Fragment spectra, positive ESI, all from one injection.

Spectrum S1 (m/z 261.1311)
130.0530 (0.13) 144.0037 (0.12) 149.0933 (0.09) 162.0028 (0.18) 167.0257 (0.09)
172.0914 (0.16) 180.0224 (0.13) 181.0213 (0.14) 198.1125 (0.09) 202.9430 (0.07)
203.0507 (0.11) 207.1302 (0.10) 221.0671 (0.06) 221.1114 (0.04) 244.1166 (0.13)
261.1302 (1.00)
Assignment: Tentative composition C10H22NaO6+. Another ion of the same compound would help confirm this. tR 1.9 min.

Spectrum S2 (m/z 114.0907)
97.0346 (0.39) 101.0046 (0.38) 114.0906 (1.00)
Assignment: The ion is C6H12NO+. This scan alone may not settle the call. tR 2.0 min.

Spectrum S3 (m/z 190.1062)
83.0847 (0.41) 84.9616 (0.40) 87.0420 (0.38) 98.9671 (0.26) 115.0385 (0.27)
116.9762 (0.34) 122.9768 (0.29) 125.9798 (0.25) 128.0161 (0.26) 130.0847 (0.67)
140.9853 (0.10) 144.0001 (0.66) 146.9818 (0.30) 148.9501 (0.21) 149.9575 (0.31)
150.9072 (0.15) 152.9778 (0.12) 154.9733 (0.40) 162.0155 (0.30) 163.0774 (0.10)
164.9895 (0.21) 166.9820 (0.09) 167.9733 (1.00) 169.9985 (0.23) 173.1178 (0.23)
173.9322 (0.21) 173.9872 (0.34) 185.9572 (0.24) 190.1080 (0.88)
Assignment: Losses from the precursor: C2H4O2 to 130.0847. Low-mass fragments fit 83.0847 C6H11+. tR 1.5 min.

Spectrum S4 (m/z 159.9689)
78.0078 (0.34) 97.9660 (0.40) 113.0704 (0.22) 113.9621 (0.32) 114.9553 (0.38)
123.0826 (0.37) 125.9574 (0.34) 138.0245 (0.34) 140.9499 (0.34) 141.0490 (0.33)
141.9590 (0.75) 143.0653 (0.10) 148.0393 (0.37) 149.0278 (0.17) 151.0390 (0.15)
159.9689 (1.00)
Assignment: Tentative composition C4H2NO4S+. This scan alone may not settle the call. Much of the strong signal is not assigned to this ion. tR 1.5 min.

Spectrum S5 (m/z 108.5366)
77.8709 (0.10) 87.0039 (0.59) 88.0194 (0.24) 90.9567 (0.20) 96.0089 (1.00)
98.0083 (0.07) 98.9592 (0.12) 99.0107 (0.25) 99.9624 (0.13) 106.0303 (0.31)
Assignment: Reads as inorganic or metal-containing ion. This scan alone may not settle the call. Confidence 0.60. tR 1.5 min.

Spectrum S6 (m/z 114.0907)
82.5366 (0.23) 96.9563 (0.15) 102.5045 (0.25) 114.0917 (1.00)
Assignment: Tentative composition C6H12NO+. This scan alone may not settle the call. tR 2.1 min.

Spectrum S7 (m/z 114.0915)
96.0795 (0.13)[C6H10N+ (H2O lost)] 107.5939 (0.04) 114.0901 (1.00)[precursor]
Assignment: Likely formula C6H11NO ([M+H]+, ion C6H12NO+). This scan alone may not settle the call. Confidence 0.71. tR 1.3 min.

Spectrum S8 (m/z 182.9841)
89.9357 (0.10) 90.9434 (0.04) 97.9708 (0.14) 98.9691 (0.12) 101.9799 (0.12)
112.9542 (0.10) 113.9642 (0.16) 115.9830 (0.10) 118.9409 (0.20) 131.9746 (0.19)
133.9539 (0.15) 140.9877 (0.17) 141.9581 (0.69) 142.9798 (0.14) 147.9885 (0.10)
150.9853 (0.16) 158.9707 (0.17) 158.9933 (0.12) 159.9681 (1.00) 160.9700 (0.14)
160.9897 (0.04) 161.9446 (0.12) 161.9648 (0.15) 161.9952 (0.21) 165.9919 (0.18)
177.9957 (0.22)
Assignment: Reads as inorganic or metal-containing ion. This scan alone may not settle the call. Confidence 0.78. tR 1.5 min.

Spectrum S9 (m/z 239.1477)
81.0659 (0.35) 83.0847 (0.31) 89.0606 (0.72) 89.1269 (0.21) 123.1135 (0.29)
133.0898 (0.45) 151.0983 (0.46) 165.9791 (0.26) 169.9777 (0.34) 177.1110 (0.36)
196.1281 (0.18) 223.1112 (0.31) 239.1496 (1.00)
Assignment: The ion is C10H23O6+. This scan alone may not settle the call. tR 1.9 min.

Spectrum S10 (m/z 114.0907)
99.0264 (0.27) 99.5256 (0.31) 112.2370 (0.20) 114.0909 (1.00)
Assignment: Tentative composition C6H12NO+. This scan alone may not settle the call. tR 1.9 min.

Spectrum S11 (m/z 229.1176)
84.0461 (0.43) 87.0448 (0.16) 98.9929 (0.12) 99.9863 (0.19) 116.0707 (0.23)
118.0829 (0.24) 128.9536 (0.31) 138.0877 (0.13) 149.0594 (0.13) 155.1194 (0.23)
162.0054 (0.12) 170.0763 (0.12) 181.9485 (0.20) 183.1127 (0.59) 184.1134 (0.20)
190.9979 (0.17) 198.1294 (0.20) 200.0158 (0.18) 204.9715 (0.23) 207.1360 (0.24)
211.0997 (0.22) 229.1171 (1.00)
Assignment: Likely formula C10H16N2O4 ([M+H]+, ion C10H17N2O4+). Much of the strong signal is not assigned to this ion. tR 1.6 min.

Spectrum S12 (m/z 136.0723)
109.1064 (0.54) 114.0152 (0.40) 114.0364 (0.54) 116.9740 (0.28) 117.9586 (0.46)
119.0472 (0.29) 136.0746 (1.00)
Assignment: Tentative composition C6H11NNaO+. Another ion of the same compound would help confirm this. Much of the strong signal is not assigned to this ion. tR 1.5 min.

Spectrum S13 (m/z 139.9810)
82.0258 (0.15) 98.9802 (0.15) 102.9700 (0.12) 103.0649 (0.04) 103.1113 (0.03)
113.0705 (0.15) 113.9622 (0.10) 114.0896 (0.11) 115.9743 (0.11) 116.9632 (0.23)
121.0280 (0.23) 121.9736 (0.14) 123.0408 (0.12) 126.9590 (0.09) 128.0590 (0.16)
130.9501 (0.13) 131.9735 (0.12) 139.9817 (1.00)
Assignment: Reads as inorganic or metal-containing ion. This scan alone may not settle the call. Confidence 0.71. tR 1.8 min.

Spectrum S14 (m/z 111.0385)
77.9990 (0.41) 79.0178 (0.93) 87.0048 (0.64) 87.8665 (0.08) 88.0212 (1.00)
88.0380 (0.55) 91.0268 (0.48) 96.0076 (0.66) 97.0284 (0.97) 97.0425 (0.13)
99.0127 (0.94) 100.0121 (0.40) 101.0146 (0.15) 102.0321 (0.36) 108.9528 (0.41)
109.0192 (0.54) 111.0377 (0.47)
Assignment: Not annotated. tR 1.3 min.

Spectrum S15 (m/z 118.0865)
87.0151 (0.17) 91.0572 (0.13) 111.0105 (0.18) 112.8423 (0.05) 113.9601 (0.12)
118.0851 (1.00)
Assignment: Tentative composition C5H12NO2+. tR 2.1 min.

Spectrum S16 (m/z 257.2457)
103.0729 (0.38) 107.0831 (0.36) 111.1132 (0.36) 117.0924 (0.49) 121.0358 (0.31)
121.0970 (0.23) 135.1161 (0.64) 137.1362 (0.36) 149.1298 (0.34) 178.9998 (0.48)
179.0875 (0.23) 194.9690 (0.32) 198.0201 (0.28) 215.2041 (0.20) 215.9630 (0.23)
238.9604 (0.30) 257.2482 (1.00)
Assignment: Tentative composition C16H33O2+. This scan alone may not settle the call. Much of the strong signal is not assigned to this ion. tR 1.4 min.

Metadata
Species: Homo sapiens
Mass spectrometer: maXis
Time: week 0
Clinical group: healthy
Material: skin swab, Arm
Treatment: personal products before study
Method: C18 positive ESI, maXis Q-TOF
Dataset: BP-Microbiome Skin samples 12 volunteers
